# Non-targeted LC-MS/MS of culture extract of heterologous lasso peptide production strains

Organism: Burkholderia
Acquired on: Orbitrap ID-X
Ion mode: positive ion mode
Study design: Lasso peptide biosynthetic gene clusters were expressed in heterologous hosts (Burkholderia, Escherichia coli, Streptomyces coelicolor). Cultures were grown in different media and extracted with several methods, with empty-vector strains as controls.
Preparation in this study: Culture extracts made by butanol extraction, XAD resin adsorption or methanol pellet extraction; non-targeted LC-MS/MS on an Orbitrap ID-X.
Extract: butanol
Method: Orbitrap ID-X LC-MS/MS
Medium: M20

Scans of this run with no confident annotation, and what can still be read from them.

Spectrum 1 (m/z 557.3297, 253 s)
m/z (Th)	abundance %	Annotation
86.0963	70	C5H12N+
99.0915	50	C5H11N2+
212.1755	11	C11H22N3O+
238.1184	9	C11H16N3O3+
241.1299	11	C10H17N4O3+
255.1453	62	C11H19N4O3+
256.1291	28	C11H18N3O4+
367.2701	26
368.2286	12
368.2737	27
409.2933	32
410.2957	100	C17H40N5O6+ (loss of C8H5NO2)
523.3226	27
541.3331	40
Which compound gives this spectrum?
Likely formula C25H44N6O8 ([M+H]+, ion C25H45N6O8+). A better scan would help confirm this. (p = 0.87)

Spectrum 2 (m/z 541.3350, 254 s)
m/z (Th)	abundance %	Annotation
86.0961	32	C5H12N+
99.0914	6	C5H11N2+
128.1067	3
183.1490	3
195.1239	8	C9H15N4O+
237.1351	4	C11H17N4O2+
238.1185	5	C11H16N3O3+
255.1451	100	C11H19N4O3+
256.1290	21	C11H18N3O4+
273.1561	4	C11H21N4O4+
351.2029	8	C17H27N4O4+ (loss of C8H18N2O3)
368.2291	20	C17H30N5O4+ (loss of C8H15NO3)
523.3232	34	C25H43N6O6+ (loss of H2O)
541.3338	24	C25H45N6O7+ precursor
What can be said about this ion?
Likely formula C25H44N6O7 ([M+H]+, ion C25H45N6O7+). Class: Polypeptides. A better scan would help confirm this. (p = 0.88)

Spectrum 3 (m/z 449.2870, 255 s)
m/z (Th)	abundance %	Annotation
86.0962	46	C5H12N+
120.0807	3
128.1068	3
143.1179	6	C7H15N2O+
164.0815	2
181.1086	100	C8H13N4O+
215.1395	6	C10H19N2O3+
233.1652	2
249.1718	2
279.1382	6
294.1936	10
308.1953	6	C14H27N3NaO3+ (loss of C6H11N3O)
389.2549	7
449.2885	14	C20H38N6NaO4+ precursor
Which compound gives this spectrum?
Best ion formula, uncertain: C20H38N6NaO4+. This ion alone may not settle the call. (p = 0.62)

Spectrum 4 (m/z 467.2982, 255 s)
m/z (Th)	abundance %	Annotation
69.0699	1
86.0965	34	C5H12N+
128.1071	3
166.0978	1
181.1086	100	C8H13N4O+
182.0927	15	C8H12N3O2+
199.1193	2
249.1715	5	C13H21N4O+
294.1931	18	C14H24N5O2+ (loss of C8H15NO3)
304.1779	1
449.2872	15	C22H37N6O4+ (loss of H2O)
467.2977	5	C22H39N6O5+ precursor
What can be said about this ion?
Best ion formula, uncertain: C22H39N6O5+. (p = 0.50)

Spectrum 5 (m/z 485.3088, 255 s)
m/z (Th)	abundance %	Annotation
86.0962	36	C5H12N+
99.0915	3
128.1068	3
166.0976	1
171.1244	2
181.1085	100	C8H13N4O+
182.0926	18	C8H12N3O2+
199.1190	19	C8H15N4O2+
209.1037	1
249.1714	5	C13H21N4O+
294.1934	21	C14H24N5O2+ (loss of C8H17NO4)
312.2041	2
449.2885	15	C22H37N6O4+ (loss of 2 H2O)
467.2991	8	C22H39N6O5+ (loss of H2O)
What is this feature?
Best ion formula, uncertain: C22H41N6O6+. (p = 0.58)

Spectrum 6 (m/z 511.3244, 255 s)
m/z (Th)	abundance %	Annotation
86.0963	32	C5H12N+
99.0916	3
128.1068	3
208.1082	2
225.1349	100	C10H17N4O2+
226.1191	21	C10H16N3O3+
243.1457	4	C10H19N4O3+
293.1978	3
320.2083	2
321.1931	2
338.2191	20	C16H28N5O3+ (loss of C8H15NO3)
348.2029	2
493.3134	28	C24H41N6O5+ (loss of H2O)
511.3234	17	C24H43N6O6+ precursor
What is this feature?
Best ion formula, uncertain: C24H43N6O6+. Class: Carboxylic acids and derivatives. (p = 0.84)

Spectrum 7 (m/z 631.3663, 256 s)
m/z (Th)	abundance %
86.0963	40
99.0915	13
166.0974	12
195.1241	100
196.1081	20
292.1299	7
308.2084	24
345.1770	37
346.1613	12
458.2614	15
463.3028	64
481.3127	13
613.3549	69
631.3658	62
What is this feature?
Mass differences fit H2O to 613.3549. By mass alone: 166.0974 C8H12N3O+, 99.0915 C5H11N2+, 86.0963 C5H12N+. Candidate ion formulas, none certain: C28H51N6O10+ (100% of fragment height).

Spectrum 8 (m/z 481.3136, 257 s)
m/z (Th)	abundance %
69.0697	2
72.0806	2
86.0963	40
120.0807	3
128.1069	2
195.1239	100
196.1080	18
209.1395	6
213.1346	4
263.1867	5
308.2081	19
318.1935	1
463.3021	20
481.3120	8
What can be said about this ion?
Mass differences fit H2O to 463.3021. By mass alone: 86.0963 C5H12N+.

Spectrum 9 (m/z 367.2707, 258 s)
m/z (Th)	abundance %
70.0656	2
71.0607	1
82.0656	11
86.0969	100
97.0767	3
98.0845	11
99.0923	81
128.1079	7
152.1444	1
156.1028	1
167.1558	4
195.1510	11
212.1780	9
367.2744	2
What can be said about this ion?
Candidate ion formulas, none certain: C19H35N4O3+ (76% of fragment height). The first would be C19H34N4O3 as [M+H]+. If C19H35N4O3+: fragment formulas: 128.1079 C7H14NO+, 99.0923 C5H11N2+, 86.0969 C5H12N+, 82.0656 C5H8N+.

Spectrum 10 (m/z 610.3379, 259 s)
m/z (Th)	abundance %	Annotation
110.0713	52	C5H8N3+
183.1504	22
214.0983	64	C12H12N3O+
223.1557	25	C11H19N4O+
232.1091	25
241.1088	20	C13H13N4O+
251.1509	41	C12H19N4O2+
259.1196	100	C13H15N4O2+
270.0886	37	C16H14O4+•
355.1782	14
372.2038	34	C19H26N5O3+
400.2005	74
461.2881	19
610.3369	32	C31H44N7O6+ precursor
Which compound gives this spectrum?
Likely formula C31H43N7O6 ([M+H]+, ion C31H44N7O6+). (p = 0.86)

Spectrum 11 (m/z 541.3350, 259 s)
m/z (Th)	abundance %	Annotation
86.0962	29	C5H12N+
99.0914	6	C5H11N2+
128.1067	3
212.1757	3
237.1345	5	C11H17N4O2+
238.1186	5	C11H16N3O3+
255.1450	100
256.1291	22	C11H18N3O4+
273.1561	4	C11H21N4O4+
323.2082	3
367.2705	3
368.2291	21	C17H30N5O4+ (loss of C8H15NO3)
523.3225	34	C25H43N6O6+ (loss of H2O)
541.3332	23	C25H45N6O7+ precursor
Annotation?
Likely formula C25H44N6O7 ([M+H]+, ion C25H45N6O7+). Class: Polypeptides. A better scan would help confirm this. (p = 0.91)

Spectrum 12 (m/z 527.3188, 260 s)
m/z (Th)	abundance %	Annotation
86.0960	73	C5H12N+
181.1084	7	C8H13N4O+
211.1192	60	C9H15N4O2+
212.1035	12	C9H14N3O3+
225.1349	100	C10H17N4O2+
226.1191	42	C10H16N3O3+
243.1443	11	C10H19N4O3+
293.1978	8	C15H25N4O2+
324.2038	13	C15H26N5O3+
338.2198	26
479.3001	19
493.3163	32
497.3120	10
511.3260	41
What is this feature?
Best ion formula, uncertain: C24H43N6O7+. A better scan would help confirm this. (p = 0.71)

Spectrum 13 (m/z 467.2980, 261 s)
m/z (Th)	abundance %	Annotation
86.0964	31	C5H12N+
128.1070	3
166.0978	1
181.1086	100	C8H13N4O+
182.0927	15	C8H12N3O2+
199.1193	2
249.1716	5	C13H21N4O+
294.1933	21	C14H24N5O2+ (loss of C8H15NO3)
304.1777	1
407.2781	1
449.2877	17	C22H37N6O4+ (loss of H2O)
467.2979	5	C22H39N6O5+ precursor
Which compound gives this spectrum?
Best ion formula, uncertain: C22H39N6O5+. (p = 0.50)

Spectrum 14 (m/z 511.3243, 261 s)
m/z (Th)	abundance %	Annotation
86.0962	31	C5H12N+
99.0916	3
128.1068	4
144.0764	1
195.1240	3
207.1242	2
208.1080	2
225.1347	100	C10H17N4O2+
226.1187	22	C10H16N3O3+
243.1451	4	C10H19N4O3+
293.1979	3
338.2186	20	C16H28N5O3+ (loss of C8H15NO3)
493.3126	30	C24H41N6O5+ (loss of H2O)
511.3230	18	C24H43N6O6+ precursor
Identity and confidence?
Best ion formula, uncertain: C24H43N6O6+. Class: Carboxylic acids and derivatives. (p = 0.84)

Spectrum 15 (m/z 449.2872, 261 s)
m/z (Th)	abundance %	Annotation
70.0648	3
72.0805	4	C4H10N+
86.0961	34	C5H12N+
120.0806	8	C8H10N+
128.1066	3
181.1085	100	C8H13N4O+
189.1235	3
233.1653	6	C14H21N2O+
249.1711	2
261.1616	2
294.1934	11
308.1951	3
389.2533	4
449.2876	11	C20H38N6NaO4+ precursor
What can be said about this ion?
Best ion formula, uncertain: C20H38N6NaO4+. This ion alone may not settle the call. (p = 0.61)

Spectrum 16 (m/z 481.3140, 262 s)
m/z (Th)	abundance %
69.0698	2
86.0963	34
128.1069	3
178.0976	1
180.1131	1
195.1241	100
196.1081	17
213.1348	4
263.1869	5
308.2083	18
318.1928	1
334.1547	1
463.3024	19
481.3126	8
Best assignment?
Mass differences fit H2O to 463.3024. By mass alone: 86.0963 C5H12N+.

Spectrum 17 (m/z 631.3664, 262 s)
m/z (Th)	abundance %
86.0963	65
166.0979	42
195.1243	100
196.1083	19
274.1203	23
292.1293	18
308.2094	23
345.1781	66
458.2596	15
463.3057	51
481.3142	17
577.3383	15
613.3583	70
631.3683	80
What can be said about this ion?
By mass alone: 86.0963 C5H12N+.

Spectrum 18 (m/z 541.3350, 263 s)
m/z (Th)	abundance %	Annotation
86.0962	28	C5H12N+
99.0915	6	C5H11N2+
128.1067	2
195.1240	3
225.1349	3
237.1348	5	C11H17N4O2+
238.1187	5	C11H16N3O3+
255.1452	100	C11H19N4O3+
256.1292	21	C11H18N3O4+
273.1562	5	C11H21N4O4+
367.2708	3
368.2293	21	C17H30N5O4+ (loss of C8H15NO3)
523.3229	36	C25H43N6O6+ (loss of H2O)
541.3336	23	C25H45N6O7+ precursor
Identity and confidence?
Likely formula C25H44N6O7 ([M+H]+, ion C25H45N6O7+). Class: Polypeptides. A better scan would help confirm this. (p = 0.89)

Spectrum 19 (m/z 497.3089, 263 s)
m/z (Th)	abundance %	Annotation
86.0963	70	C5H12N+
181.1084	80	C8H13N4O+
182.0926	14	C8H12N3O2+
195.1241	100	C9H15N4O+
196.1081	27	C9H14N3O2+
211.1191	8	C9H15N4O2+
212.1222	7
213.1337	8	C9H17N4O2+
294.1929	19	C14H24N5O2+
308.2084	23	C15H26N5O2+ (loss of C8H15NO4)
449.2870	20	C22H37N6O4+ (loss of CH4O2)
463.3028	23
467.2977	8	C22H39N6O5+ (loss of CH2O)
481.3116	19
What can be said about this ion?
Best ion formula, uncertain: C23H41N6O6+. A better scan would help confirm this. (p = 0.73)

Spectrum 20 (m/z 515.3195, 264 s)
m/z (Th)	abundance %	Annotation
86.0962	47	C5H12N+
179.0929	4	C8H11N4O+
181.1085	8	C8H13N4O+
193.1086	9	C9H13N4O+
193.1338	4
197.1033	20	C8H13N4O2+
211.1192	100	C9H15N4O2+
212.1032	20	C9H14N3O3+
229.1297	5	C9H17N4O3+
292.1776	5	C14H22N5O2+
306.1928	6	C15H24N5O2+
324.2039	20	C15H26N5O3+ (loss of C8H17NO4)
479.2991	26	C23H39N6O5+ (loss of 2 H2O)
497.3101	17	C23H41N6O6+ (loss of H2O)
What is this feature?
Best ion formula, uncertain: C23H43N6O7+. This ion alone may not settle the call. (p = 0.65)

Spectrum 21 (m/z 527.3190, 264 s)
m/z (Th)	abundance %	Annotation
86.0963	40	C5H12N+
181.1085	16	C8H13N4O+
182.0928	4
193.1083	9	C9H13N4O+
223.1190	6	C10H15N4O2+
224.1033	11	C10H14N3O3+
241.1298	100	C10H17N4O3+
242.1138	22	C10H16N3O4+
259.1404	10	C10H19N4O4+
294.1924	4
354.2138	22	C16H28N5O4+ (loss of C8H15NO3)
372.2246	4
509.3078	34	C24H41N6O6+ (loss of H2O)
527.3192	23	C24H43N6O7+ precursor
Identity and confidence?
Best ion formula, uncertain: C24H43N6O7+. (p = 0.73)

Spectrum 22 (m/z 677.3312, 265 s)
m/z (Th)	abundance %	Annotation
116.0707	25	C5H10NO2+
120.0809	23	C8H10N+
136.0758	17	C8H10NO+
155.0816	19	C7H11N2O2+
173.0924	41	C7H13N2O3+
217.1342	10	C13H17N2O+
233.1287	24	C13H17N2O2+
245.1286	8	C14H17N2O2+
261.1237	19	C14H17N2O3+
270.1452	100	C12H20N3O4+
408.1921	14	C23H26N3O4+
417.2136	13	C21H29N4O5+
536.4741	12
677.3262	23	C35H45N6O8+ precursor
Identity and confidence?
[M+H]+ of C35H44N6O8; probably NC(Cc1ccc(O)cc1)C(=O)N1CCCC1C(=O)NC(Cc1ccccc1)C(=O)N1CCCC1C(=O)NCC(=O)N1CCCC1C(=O)O or a near isomer. Class: Carboxylic acids and derivatives. (p = 0.72).
Possible structures for C35H44N6O8 [M+H]+ (probability): NC(Cc1ccc(O)cc1)C(=O)N1CCCC1C(=O)NC(Cc1ccccc1)C(=O)N1CCCC1C(=O)NCC(=O)N1CCCC1C(=O)O: 0.72; something else: 0.28

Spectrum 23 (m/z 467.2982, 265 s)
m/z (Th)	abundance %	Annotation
86.0964	29	C5H12N+
128.1071	3
166.0979	2
181.1087	100	C8H13N4O+
182.0928	14	C8H12N3O2+
199.1194	2
249.1717	5	C13H21N4O+
294.1935	20	C14H24N5O2+ (loss of C8H15NO3)
304.1779	1
449.2880	18	C22H37N6O4+ (loss of H2O)
467.2984	5	C22H39N6O5+ precursor
What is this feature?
Best ion formula, uncertain: C22H39N6O5+. (p = 0.50)

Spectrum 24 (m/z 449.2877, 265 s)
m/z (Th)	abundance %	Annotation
86.0962	38	C5H12N+
112.0503	1
120.0807	2
128.1068	4
164.0819	2
181.1086	100	C8H13N4O+
203.1396	1
219.1494	2
249.1718	2
294.1937	12
449.2889	8	C20H38N6NaO4+ precursor
What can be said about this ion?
Best ion formula, uncertain: C20H38N6NaO4+. This ion alone may not settle the call. (p = 0.55)

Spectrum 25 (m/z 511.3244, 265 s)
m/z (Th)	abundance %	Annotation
86.0963	27	C5H12N+
99.0916	4
128.1069	3
208.1083	2
225.1349	100	C10H17N4O2+
226.1190	23	C10H16N3O3+
243.1455	5	C10H19N4O3+
293.1981	4
320.2084	2
321.1924	2
338.2192	20	C16H28N5O3+ (loss of C8H15NO3)
367.2708	2
493.3134	32	C24H41N6O5+ (loss of H2O)
511.3241	18	C24H43N6O6+ precursor
Identity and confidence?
Best ion formula, uncertain: C24H43N6O6+. (p = 0.84)

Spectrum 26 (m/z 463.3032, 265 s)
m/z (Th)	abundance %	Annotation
69.0696	4
70.0649	12	C4H8N+
72.0805	4	C4H10N+
86.0961	82	C5H12N+
120.0806	15	C8H10N+
128.1069	3
169.1336	4
170.1373	3
195.1241	100	C9H15N4O+
203.1392	11	C9H19N2O3+
233.1653	24	C14H21N2O+
261.1603	11	C15H21N2O2+
308.2088	12	C15H26N5O2+ (loss of C8H13NO2)
463.3024	14	C23H39N6O4+ precursor
What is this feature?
Best ion formula, uncertain: C23H39N6O4+. (p = 0.61)

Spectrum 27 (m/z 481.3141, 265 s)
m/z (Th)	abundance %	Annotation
69.0698	2
86.0963	34	C5H12N+
128.1069	2
150.1025	1
195.1241	100	C9H15N4O+
196.1081	18	C9H14N3O2+
213.1349	3
223.1194	1
263.1870	4	C14H23N4O+
308.2084	19	C15H26N5O2+ (loss of C8H15NO3)
318.1928	1
421.2926	1
463.3025	20	C23H39N6O4+ (loss of H2O)
481.3126	9	C23H41N6O5+ precursor
Identity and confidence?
Best ion formula, uncertain: C23H41N6O5+. This ion alone may not settle the call. (p = 0.75)

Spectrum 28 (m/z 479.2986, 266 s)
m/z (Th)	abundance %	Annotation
86.0961	61	C5H12N+
120.0804	32	C8H10N+
128.1068	3
181.1083	9	C8H13N4O+
193.1084	6	C9H13N4O+
194.0909	2
199.1804	18	C11H23N2O+
211.1190	100	C9H15N4O2+
219.1348	2
227.1756	9	C12H23N2O2+
233.1646	6	C14H21N2O+
253.1183	14	C12H17N2O4+
324.2036	12	C15H26N5O3+ (loss of C8H13NO2)
479.2985	14	C23H39N6O5+ precursor
Best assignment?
Best ion formula, uncertain: C23H39N6O5+. This ion alone may not settle the call. (p = 0.73)

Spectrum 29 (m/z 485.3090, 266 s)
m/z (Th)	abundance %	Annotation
86.0963	100	C5H12N+
87.0997	26
136.0758	39	C8H10NO+
160.0969	11	C7H14NO3+
181.1088	58	C8H13N4O+
182.0923	9	C8H12N3O2+
182.1118	34
182.1294	11	C9H16N3O+
183.0954	9
183.1137	10
202.1196	15
219.1140	14
296.2001	9
451.2943	19
What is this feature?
Best ion formula, uncertain: C22H41N6O6+. This spectrum alone may not be enough to confirm it. (p = 0.55)
